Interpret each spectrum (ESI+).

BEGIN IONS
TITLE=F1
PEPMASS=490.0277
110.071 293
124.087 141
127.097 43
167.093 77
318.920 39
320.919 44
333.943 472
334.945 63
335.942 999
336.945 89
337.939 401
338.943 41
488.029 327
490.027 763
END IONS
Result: Likely inorganic or metal-containing ion. Estimated probability 0.80. Retention time: 4.7 min.

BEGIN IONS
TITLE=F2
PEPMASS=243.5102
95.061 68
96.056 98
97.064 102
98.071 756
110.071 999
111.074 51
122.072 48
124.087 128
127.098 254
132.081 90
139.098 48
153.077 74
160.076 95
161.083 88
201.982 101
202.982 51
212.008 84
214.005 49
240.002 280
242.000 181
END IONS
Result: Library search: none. No confident formula. Retention time: 4.8 min.

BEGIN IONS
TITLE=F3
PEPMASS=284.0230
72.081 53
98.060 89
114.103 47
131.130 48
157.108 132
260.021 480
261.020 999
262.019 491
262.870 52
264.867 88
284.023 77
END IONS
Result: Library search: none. No confident formula. Small ions: 98.060 C5H8NO+, 72.081 C4H10N+. Retention time: 4.8 min.

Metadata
Organism: Aplysina (sponge)
Material: frozen sponge tissue
Extract: dichloromethane-methanol (1:1)
Method: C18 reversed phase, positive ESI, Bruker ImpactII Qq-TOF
Setting: Florida Keys
Study: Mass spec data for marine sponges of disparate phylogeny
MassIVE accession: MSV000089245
